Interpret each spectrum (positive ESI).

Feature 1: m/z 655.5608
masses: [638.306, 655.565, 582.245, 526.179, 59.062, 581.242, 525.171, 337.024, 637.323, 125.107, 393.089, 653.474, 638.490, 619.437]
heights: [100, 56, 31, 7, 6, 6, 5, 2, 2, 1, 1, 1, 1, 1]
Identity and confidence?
Ion formula probably C38H75N2O6+. Another ion of the same compound would help confirm this. Much of the strong signal is not assigned to this ion. RT = 2.9 min

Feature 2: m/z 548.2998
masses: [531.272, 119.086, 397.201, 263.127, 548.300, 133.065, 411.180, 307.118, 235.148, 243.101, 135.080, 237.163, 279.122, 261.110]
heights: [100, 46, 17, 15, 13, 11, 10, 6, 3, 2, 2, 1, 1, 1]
ann: ["C33H39O6+ (loss of NH3)", "C9H11+", "C24H29O5+", "C15H19O4+", "C33H42NO6+ (precursor)", "C9H9O+", "C24H27O6+", "C16H19O6+", null, null, null, null, null, null]
Which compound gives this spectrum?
Ion C33H42NO6+, likely [M+NH4]+ of C33H38O6; structure open. RT = 2.5 min

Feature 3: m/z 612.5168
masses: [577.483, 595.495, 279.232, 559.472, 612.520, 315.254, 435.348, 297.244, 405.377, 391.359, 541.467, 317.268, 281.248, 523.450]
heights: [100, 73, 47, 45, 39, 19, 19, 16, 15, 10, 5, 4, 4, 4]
ann: ["C36H65O5+ (loss of H2O + NH3)", "C36H67O6+ (loss of NH3)", "C18H31O2+", "C36H63O4+ (loss of 2 H2O + NH3)", "C36H70NO6+ (precursor)", "C18H35O4+", null, "C18H33O3+", null, "C26H47O2+", null, "C18H37O4+", null, null]
Annotation?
Ion C36H70NO6+, likely [M+NH4]+ of C36H66O6; structure open. RT = 2.5 min

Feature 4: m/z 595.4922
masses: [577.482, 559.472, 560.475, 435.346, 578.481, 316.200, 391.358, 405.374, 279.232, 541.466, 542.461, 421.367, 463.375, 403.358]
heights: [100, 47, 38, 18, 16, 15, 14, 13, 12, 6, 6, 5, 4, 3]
ann: ["C36H65O5+ (loss of H2O)", "C36H63O4+ (loss of 2 H2O)", null, "C27H47O4+", null, null, "C26H47O2+", "C27H49O2+", "C18H31O2+", null, null, "C27H49O3+", null, null]
Best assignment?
Ion C36H67O6+, likely [M+H]+ of C36H66O6; structure open. RT = 2.4 min

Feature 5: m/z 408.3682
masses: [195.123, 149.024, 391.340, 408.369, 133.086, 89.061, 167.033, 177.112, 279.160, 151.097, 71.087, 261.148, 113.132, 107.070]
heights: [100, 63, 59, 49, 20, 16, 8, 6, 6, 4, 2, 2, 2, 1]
ann: ["C8H19O5+", null, "C22H47O5+ (loss of NH3)", "C22H50NO5+ (precursor)", null, null, null, null, null, "C6H15O4+", null, null, null, null]
What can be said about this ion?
[M+NH4]+ of C22H46O5; a weak lead is 2-[2-[2-(2-tetradecoxyethoxy)ethoxy]ethoxy]ethanol, CCCCCCCCCCCCCCOCCOCCOCCOCCO or something close to it. Class: Organooxygen compounds. RT = 2.5 min.
Candidates for C22H46O5 [M+NH4]+, with the chance of each: 0.61 2-[2-[2-(2-tetradecoxyethoxy)ethoxy]ethoxy]ethanol, CCCCCCCCCCCCCCOCCOCCOCCOCCO; 0.39 none of these

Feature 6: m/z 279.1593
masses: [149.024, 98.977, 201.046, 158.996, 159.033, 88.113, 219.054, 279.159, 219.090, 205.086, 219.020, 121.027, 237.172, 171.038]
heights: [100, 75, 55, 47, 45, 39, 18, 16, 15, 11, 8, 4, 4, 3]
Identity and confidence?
Likely calcium adduct ion: CaC10H27N2O4+. RT = 2.8 min

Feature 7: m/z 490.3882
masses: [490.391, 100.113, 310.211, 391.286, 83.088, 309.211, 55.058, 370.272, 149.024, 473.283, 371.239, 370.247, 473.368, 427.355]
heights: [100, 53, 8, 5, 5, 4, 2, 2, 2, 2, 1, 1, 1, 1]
ann: ["C30H52NO4+ (precursor)", "C6H14N+", null, "C24H39O4+ (loss of C6H13N)", null, null, null, null, null, null, null, null, null, null]
What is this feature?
Ion C30H52NO4+, likely [M+H]+ of C30H51NO4; structure open. Class: Steroids and steroid derivatives. This scan alone may not settle the call. RT = 2.5 min

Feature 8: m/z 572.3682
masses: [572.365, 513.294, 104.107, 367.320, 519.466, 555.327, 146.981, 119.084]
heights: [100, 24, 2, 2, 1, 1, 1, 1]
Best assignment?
Mass differences fit C3H9N to 513.294. Tentative formulas, best first: C28H56NNaO7P+ 0.66. Top candidate: [M+Na]+ of C28H56NO7P. If C28H56NNaO7P+: fragments: 513.294 C25H47NaO7P+, 146.981 C2H5NaO4P+, 104.107 C5H14NO+. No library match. RT = 2.5 min

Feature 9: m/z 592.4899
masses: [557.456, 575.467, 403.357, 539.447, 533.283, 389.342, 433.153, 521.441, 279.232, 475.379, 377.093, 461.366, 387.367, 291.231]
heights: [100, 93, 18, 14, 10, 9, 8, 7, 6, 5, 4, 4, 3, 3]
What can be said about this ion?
Mass differences fit NH3 to 575.467, H2O + NH3 to 557.456. Tentative formulas, best first: C36H66NO5+ 0.53. Top candidate: [M+NH4]+ of C36H62O5. If C36H66NO5+: fragments: 575.467 C36H63O5+, 557.456 C36H61O4+, 539.447 C36H59O3+, 475.379 C30H51O4+, 403.357 C27H47O2+, 389.342 C26H45O2+, 279.232 C18H31O2+. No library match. RT = 2.7 min

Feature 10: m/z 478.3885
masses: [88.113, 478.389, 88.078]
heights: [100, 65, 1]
ann: ["C5H14N+", "C29H52NO4+ (precursor)", null]
What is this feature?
Ion formula probably C29H52NO4+. RT = 2.5 min

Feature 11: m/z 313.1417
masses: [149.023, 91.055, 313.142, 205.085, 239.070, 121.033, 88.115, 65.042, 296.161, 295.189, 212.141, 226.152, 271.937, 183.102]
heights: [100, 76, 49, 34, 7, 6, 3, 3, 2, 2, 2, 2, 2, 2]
ann: ["C8H5O3+", "C7H7+", "C19H21O4+ (precursor)", "C12H13O3+", "C15H11O3+ (loss of C4H10O)", null, null, null, null, null, null, null, null, null]
Annotation?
[M+H]+ of C19H20O4; probably Benzyl butyl phthalate, CCCCOC(=O)c1ccccc1C(=O)OCc1ccccc1 or a near isomer. Class: Benzene and substituted derivatives. This scan alone may not settle the call. RT = 2.9 min.
Candidates for C19H20O4 [M+H]+, with the chance of each: 0.79 Benzyl butyl phthalate, CCCCOC(=O)c1ccccc1C(=O)OCc1ccccc1; 0.21 none of these

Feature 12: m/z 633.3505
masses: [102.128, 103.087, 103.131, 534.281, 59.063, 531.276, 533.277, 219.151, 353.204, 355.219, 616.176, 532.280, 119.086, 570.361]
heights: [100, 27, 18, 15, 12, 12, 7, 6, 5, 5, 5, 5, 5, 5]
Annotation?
Low-mass fragments fit 103.087 C4H11N2O+, 102.128 C6H16N+. Formula: undetermined. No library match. RT = 2.7 min

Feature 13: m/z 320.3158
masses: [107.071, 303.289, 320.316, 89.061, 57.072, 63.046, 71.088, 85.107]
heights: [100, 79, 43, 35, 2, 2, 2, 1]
ann: ["C4H11O3+", "C18H39O3+ (loss of NH3)", "C18H42NO3+ (precursor)", null, null, null, null, null]
Which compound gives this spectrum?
[M+NH4]+ of C18H38O3; a weak lead is 2-(2-tetradecoxyethoxy)ethanol, CCCCCCCCCCCCCCOCCOCCO or something close to it. RT = 2.7 min.
Candidates for C18H38O3 [M+NH4]+, with the chance of each: 0.62 2-(2-tetradecoxyethoxy)ethanol, CCCCCCCCCCCCCCOCCOCCO; 0.38 none of these

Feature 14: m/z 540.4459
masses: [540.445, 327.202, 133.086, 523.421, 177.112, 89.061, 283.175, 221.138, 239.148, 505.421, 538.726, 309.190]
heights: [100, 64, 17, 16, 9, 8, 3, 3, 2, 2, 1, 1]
ann: ["C28H62NO8+ (precursor)", "C14H31O8+", null, "C28H59O8+ (loss of NH3)", null, null, "C12H27O7+", null, null, null, null, null]
What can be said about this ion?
Ion C28H62NO8+, likely [M+NH4]+ of C28H58O8; structure open. RT = 2.3 min.
Candidates for C28H58O8 [M+NH4]+, with the chance of each: 0.26 CCCCCCCCCCCCCCOCCOCCOCCOCCOCCOCCOCCO; 0.06 CCCCCCCCCCCCC(C)OCCOCCOCCOCCOCCOCCOCCO (in silico); 0.68 none of these

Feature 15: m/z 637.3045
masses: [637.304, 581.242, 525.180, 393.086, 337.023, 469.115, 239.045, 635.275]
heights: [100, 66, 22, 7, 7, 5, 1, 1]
ann: ["C33H51O8P2+ (precursor)", "C29H43O8P2+ (loss of C4H8)", "C25H35O8P2+", "C15H23O8P2+", "C11H15O8P2+", "C21H27O8P2+", null, null]
Annotation?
Ion formula probably C33H51O8P2+. Another ion of the same compound would help confirm this. RT = 2.5 min

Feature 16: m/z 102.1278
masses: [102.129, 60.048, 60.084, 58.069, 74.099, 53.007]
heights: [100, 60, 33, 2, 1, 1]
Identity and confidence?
Ion formula probably C6H16N+. RT = 2.8 min

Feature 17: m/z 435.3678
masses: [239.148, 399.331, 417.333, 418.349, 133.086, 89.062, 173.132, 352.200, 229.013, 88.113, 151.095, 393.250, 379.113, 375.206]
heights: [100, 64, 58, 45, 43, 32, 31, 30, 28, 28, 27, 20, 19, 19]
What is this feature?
Ion formula probably C24H51O6+. RT = 2.5 min

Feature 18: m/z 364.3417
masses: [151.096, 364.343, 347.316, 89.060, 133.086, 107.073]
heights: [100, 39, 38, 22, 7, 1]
ann: ["C6H15O4+", "C20H46NO4+ (precursor)", "C20H43O4+ (loss of NH3)", null, null, null]
What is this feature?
[M+NH4]+ of C20H42O4; probably 2-[2-(2-tetradecoxyethoxy)ethoxy]ethanol, CCCCCCCCCCCCCCOCCOCCOCCO or a near isomer. Class: Organooxygen compounds. RT = 2.6 min.
Candidates for C20H42O4 [M+NH4]+, with the chance of each: 0.72 2-[2-(2-tetradecoxyethoxy)ethoxy]ethanol, CCCCCCCCCCCCCCOCCOCCOCCO; 0.28 none of these

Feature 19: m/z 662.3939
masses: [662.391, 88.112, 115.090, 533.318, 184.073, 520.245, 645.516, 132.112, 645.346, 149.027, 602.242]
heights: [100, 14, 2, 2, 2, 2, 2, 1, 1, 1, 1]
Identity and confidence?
Low-mass fragments fit 132.112 C5H14N3O+, 88.112 C5H14N+. Formula: undetermined. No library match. RT = 2.9 min

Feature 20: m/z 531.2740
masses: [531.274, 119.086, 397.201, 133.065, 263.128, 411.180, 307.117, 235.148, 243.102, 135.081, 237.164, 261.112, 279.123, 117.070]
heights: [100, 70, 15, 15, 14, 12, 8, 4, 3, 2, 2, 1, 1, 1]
ann: ["C33H39O6+ (precursor)", "C9H11+", "C24H29O5+", "C9H9O+", "C15H19O4+", "C24H27O6+", "C16H19O6+", "C18H19+", null, null, null, null, null, null]
Best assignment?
Ion formula probably C33H39O6+. Another ion of the same compound would help confirm this. RT = 2.6 min

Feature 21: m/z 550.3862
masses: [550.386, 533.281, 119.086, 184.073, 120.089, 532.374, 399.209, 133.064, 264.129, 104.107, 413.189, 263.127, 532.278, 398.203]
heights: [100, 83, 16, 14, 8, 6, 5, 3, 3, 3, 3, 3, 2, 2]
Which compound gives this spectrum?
Ion formula C28H57NO7P+; adduct and structure open. RT = 2.5 min

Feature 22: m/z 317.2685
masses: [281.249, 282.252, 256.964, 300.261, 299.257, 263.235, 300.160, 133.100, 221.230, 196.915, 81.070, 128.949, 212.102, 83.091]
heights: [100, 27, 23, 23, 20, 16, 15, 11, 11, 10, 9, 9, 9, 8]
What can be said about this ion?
Ion formula C18H37O4+; adduct and structure open. RT = 2.7 min

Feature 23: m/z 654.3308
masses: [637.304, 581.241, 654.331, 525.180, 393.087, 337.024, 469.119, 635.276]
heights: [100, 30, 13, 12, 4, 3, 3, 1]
ann: ["C33H51O8P2+ (loss of NH3)", "C29H43O8P2+ (loss of C4H11N)", "C33H54NO8P2+ (precursor)", "C25H35O8P2+", null, null, null, null]
What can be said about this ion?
[M+NH4]+ of C33H50O8P2; best candidate, uncertain: CC(C)(C)c1ccc(OP2(=O)OCC3(CO2)COP(=O)(Oc2ccc(C(C)(C)C)cc2C(C)(C)C)OC3)c(C(C)(C)C)c1. RT = 2.6 min.
Candidates for C33H50O8P2 [M+NH4]+, with the chance of each: 0.63 CC(C)(C)c1ccc(OP2(=O)OCC3(CO2)COP(=O)(Oc2ccc(C(C)(C)C)cc2C(C)(C)C)OC3)c(C(C)(C)C)c1; 0.37 none of these

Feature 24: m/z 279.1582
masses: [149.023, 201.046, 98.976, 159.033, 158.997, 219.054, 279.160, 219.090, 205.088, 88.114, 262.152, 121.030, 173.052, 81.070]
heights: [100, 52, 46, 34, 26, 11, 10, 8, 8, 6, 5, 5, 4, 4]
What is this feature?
Ion formula probably C16H23O4+. Possibly formed in the source. RT = 2.4 min

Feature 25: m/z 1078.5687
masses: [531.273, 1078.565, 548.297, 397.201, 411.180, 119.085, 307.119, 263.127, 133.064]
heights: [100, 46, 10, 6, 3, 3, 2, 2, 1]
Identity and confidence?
Ion formula probably C66H80NO12+. Another ion of the same compound would help confirm this. Much of the strong signal is not assigned to this ion. RT = 2.6 min

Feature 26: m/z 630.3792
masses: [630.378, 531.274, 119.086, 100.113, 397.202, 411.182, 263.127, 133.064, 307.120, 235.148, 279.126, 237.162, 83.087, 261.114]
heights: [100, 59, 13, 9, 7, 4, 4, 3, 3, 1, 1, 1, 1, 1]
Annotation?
Low-mass fragments fit 119.086 C9H11+. Tentative formulas, best first: C39H52NO6+ 0.28. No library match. RT = 2.5 min

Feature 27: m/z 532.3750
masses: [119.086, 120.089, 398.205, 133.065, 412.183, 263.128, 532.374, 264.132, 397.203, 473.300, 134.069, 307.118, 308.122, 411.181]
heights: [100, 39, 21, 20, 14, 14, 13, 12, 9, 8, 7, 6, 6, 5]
ann: ["C9H11+", null, null, "C9H9O+", null, null, "C26H56NNaO6P+ (precursor)", null, null, "C23H47NaO6P+ (loss of C3H9N)", null, null, "C10H24NNaO6P+", null]
What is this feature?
Ion formula probably C26H56NNaO6P+. This scan alone may not settle the call. RT = 2.7 min

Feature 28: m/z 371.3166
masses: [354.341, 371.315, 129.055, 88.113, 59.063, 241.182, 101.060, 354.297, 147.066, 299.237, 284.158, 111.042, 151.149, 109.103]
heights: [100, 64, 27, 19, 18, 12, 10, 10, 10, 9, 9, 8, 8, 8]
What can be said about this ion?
Ion formula C22H43O4+; adduct and structure open. This scan alone may not settle the call. RT = 2.7 min

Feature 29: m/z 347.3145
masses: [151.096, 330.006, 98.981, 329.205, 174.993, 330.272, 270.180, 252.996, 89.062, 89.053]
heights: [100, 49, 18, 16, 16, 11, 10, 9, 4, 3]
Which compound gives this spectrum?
Ion formula C20H43O4+; adduct and structure open. This scan alone may not settle the call. RT = 2.6 min

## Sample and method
Sample origin: Homo sapiens
Study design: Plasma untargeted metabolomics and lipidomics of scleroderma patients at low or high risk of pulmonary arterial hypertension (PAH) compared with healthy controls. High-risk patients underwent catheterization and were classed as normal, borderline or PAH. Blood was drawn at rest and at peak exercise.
Sample: treatment: peak exercise; method: reversed-phase LC-MS, positive mode, QTOF; clinical group: scleroderma, low risk of PAH; material: plasma
Study: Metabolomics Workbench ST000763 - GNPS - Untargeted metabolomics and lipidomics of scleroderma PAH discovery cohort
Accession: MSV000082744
